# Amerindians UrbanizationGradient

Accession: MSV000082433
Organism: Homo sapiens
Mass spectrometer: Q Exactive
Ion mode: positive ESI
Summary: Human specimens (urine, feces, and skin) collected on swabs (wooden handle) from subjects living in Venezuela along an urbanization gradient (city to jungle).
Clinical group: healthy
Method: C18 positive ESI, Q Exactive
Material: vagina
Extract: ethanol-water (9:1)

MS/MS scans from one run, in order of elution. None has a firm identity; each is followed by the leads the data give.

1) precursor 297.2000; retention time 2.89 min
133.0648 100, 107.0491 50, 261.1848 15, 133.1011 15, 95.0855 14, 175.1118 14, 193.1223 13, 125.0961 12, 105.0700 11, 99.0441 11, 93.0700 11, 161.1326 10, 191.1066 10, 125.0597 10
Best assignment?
Tentative formulas, best first: C16H29N2OS+, score 0.16. Small ions: 161.1326 C12H17+, 105.0700 C8H9+, 95.0855 C7H11+, 93.0700 C7H9+.

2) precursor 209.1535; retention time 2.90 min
191.1067 100, 119.0856 88 <C9H11+ (loss of C4H10O2)>, 145.1012 77 <C11H13+ (loss of C2H8O2)>, 163.1118 74 <C11H15O+ (loss of C2H6O)>, 109.0649 71 <C7H9O+ (loss of C6H12O)>, 133.1012 61, 71.0495 58 <C4H7O+ (loss of C9H14O)>, 105.0700 57 <C8H9+ (loss of C5H12O2)>, 123.0805 54, 149.0598 52, 151.1118 48 <C10H15O+ (loss of C3H6O)>, 131.0856 45 <C10H11+ (loss of C3H10O2)>, 99.0441 44 <C5H7O2+ (loss of C8H14)>, 123.1168 42 <C9H15+ (loss of C4H6O2)>
Annotation?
Ion C13H21O2+, likely [M+H]+ of C13H20O2; structure open.

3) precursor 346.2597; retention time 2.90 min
137.0598 100 <C8H9O2+>, 127.0754 94 <C7H11O2+>, 99.0441 86 <C5H7O2+>, 143.1068 67 <C8H15O2+>, 275.2001 66 <C18H27O2+ (loss of H9NO3)>, 293.1743 60, 153.0911 54 <C9H13O2+ (loss of C9H23NO3)>, 193.1588 52, 125.0961 52, 107.0856 52 <C8H11+>, 293.2106 52 <C18H29O3+ (loss of 2 H2O + NH3)>, 311.2212 47 <C18H31O4+ (loss of H2O + NH3)>, 175.1482 43 <C13H19+ (loss of C5H17NO5)>, 171.1168 42 <C13H15+ (loss of C5H21NO5)>
What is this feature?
Ion C18H36NO5+, likely [M+NH4]+ of C18H32O5; structure open.

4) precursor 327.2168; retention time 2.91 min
59.0496 100 <C3H7O+>, 137.0598 82 <C8H9O2+ (loss of C10H22O3)>, 163.0755 58 <C10H11O2+ (loss of C8H20O3)>, 125.0961 49, 107.0856 43 <C8H11+>, 99.0441 42 <C5H7O2+>, 109.0648 33 <C7H9O+>, 133.0648 32 <C9H9O+ (loss of C9H22O4)>, 93.0700 29 <C7H9+>, 123.0805 27, 71.0495 24 <C4H7O+>, 163.1118 21 <C11H15O+ (loss of C7H16O4)>, 291.1949 20 <C18H27O3+ (loss of 2 H2O)>, 143.1067 19 <C8H15O2+ (loss of C10H16O3)>
What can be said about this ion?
Ion C18H31O5+, likely [M+H]+ of C18H30O5; structure open.

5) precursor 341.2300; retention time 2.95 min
111.0805 100 <C7H11O+>, 125.0961 41, 99.0441 18 <C5H7O2+>, 109.0648 12 <C7H9O+>, 123.0805 10, 305.2112 10 <C19H29O3+ (loss of 2 H2O)>, 107.0856 10 <C8H11+>, 85.0649 10 <C5H9O+>, 95.0856 9 <C7H11+>, 127.0754 9 <C7H11O2+>, 97.0648 9 <C6H9O+>, 93.0700 9 <C7H9+>, 207.1379 8 <C13H19O2+ (loss of C6H14O3)>, 155.1066 8 <C9H15O2+ (loss of C10H18O3)>
Best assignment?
Best ion formula, uncertain: C19H33O5+. This ion alone may not settle the call.

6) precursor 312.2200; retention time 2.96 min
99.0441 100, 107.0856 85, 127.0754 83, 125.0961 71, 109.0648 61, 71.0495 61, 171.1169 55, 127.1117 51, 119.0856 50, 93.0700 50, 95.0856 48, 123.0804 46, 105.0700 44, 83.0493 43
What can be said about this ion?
Small ions: 119.0856 C9H11+, 107.0856 C8H11+, 105.0700 C8H9+, 99.0441 C5H7O2+, 95.0856 C7H11+, 93.0700 C7H9+, 83.0493 C5H7O+, 71.0495 C4H7O+.

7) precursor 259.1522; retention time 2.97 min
139.1118 100 <C9H15O+ (loss of C4H8O4)>, 121.1012 78, 203.1277 78 <C10H19O4+ (loss of C3H4O)>, 259.1535 60 <C13H23O5+ precursor>, 81.0701 39 <C6H9+ (loss of C7H14O5)>, 69.0702 34 <C5H9+ (loss of C8H14O5)>, 93.0699 30 <C7H9+ (loss of C6H14O5)>, 95.0856 27 <C7H11+ (loss of C6H12O5)>, 97.1012 21 <C7H13+ (loss of C6H10O5)>, 97.0649 21 <C6H9O+ (loss of C7H14O4)>, 57.0340 20 <C3H5O+>, 225.1487 19, 241.1432 17 <C13H21O4+ (loss of H2O)>, 79.0544 12 <C6H7+ (loss of C7H16O5)>
Best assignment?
Ion C13H23O5+, likely [M+H]+ of C13H22O5; structure open.
Candidates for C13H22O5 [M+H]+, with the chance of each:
10-(oxiran-2-ylmethoxy)-10-oxodecanoic acid, O=C(O)CCCCCCCCC(=O)OCC1CO1 (9%)
O=C1CCCCCCCCC(=O)OCC(O)CO1 (in silico) (3%)
something else (88%)

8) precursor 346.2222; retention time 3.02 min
125.0961 100, 107.0856 69 <C8H11+>, 143.1067 69 <C8H15O2+>, 59.0496 60 <C3H7O+>, 155.1067 39 <C9H15O2+ (loss of C8H17NO4)>, 293.2108 38, 71.0494 38 <C4H7O+>, 275.2003 37, 123.0804 34, 99.0441 33 <C5H7O2+>, 127.1118 32 <C8H15O+>, 211.1691 31 <C13H23O2+ (loss of C4H9NO4)>, 293.1744 29 <C17H25O4+ (loss of 2 H2O + NH3)>, 85.0649 28 <C5H9O+>
Which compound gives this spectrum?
Ion C17H32NO6+, likely [M+NH4]+ of C17H28O6; structure open.

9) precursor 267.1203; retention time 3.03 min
267.1202 100 <C12H20NaO5+ precursor>, 99.0441 35 <C5H7O2+ (loss of C7H13NaO3)>, 249.1483 27, 231.1379 21, 209.1173 21 <C12H17O3+ (loss of H3NaO2)>, 191.1067 21 <C12H15O2+ (loss of H5NaO3)>, 189.1275 21, 121.1012 20, 119.0856 17 <C9H11+ (loss of C3H9NaO5)>, 109.0649 17 <C7H9O+ (loss of C5H11NaO4)>, 107.0855 17 <C8H11+ (loss of C4H9NaO5)>, 101.0598 16 <C5H9O2+ (loss of C7H11NaO3)>, 145.1011 15 <C11H13+ (loss of CH7NaO5)>, 93.0699 15 <C7H9+ (loss of C5H11NaO5)>
Identity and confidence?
Ion C12H20NaO5+, likely [M+Na]+ of C12H20O5; structure open.

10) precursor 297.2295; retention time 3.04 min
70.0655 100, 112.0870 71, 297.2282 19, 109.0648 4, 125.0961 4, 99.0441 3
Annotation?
Small ions: 112.0870 C5H10N3+, 70.0655 C4H8N+. Commonly read as 70.0655 (proline immonium), though other structures fit.

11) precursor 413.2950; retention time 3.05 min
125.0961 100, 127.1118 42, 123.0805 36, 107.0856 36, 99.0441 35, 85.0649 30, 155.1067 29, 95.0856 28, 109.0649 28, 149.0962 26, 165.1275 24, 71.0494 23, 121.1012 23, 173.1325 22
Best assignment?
Small ions: 173.1325 C13H17+, 109.0649 C7H9O+, 107.0856 C8H11+, 99.0441 C5H7O2+, 95.0856 C7H11+, 85.0649 C5H9O+, 71.0494 C4H7O+.

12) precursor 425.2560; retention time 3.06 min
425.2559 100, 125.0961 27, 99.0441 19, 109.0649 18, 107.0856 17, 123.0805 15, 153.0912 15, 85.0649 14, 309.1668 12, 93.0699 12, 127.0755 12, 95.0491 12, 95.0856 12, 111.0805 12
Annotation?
Tentative formulas, best first: C22H38N2O4P+, score 0.12. Small ions: 127.0755 C7H11O2+, 109.0649 C7H9O+, 107.0856 C8H11+, 95.0856 C7H11+, 93.0699 C7H9+, 85.0649 C5H9O+.

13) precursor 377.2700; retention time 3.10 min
109.1012 100 <C8H13+>, 151.0391 80 <C8H7O3+>, 99.0441 79 <C5H7O2+>, 109.0648 75 <C7H9O+>, 107.0856 74 <C8H11+>, 93.0699 72 <C7H9+>, 121.1012 65, 95.0856 64 <C7H11+>, 125.0961 63, 127.0754 61 <C7H11O2+>, 133.1012 58, 178.0624 55 <C10H10O3+•>, 123.0804 53, 81.0701 53 <C6H9+>
What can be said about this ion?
The ion is C23H37O4+. A better scan would help confirm this.

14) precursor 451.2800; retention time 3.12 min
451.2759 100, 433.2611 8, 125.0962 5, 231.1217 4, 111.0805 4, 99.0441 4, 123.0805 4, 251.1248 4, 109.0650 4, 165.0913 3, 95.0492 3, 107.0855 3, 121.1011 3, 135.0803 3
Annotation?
Small ions: 109.0650 C7H9O+, 107.0855 C8H11+, 99.0441 C5H7O2+, 95.0492 C6H7O+.

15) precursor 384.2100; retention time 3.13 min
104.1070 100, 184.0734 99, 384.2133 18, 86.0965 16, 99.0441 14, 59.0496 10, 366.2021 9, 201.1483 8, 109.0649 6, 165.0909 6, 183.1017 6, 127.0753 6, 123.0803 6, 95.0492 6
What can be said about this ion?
Small ions: 109.0649 C7H9O+, 104.1070 C5H14NO+, 95.0492 C6H7O+, 86.0965 C5H12N+, 59.0496 C3H7O+. Commonly read as 104.1070 (choline), though other structures fit.
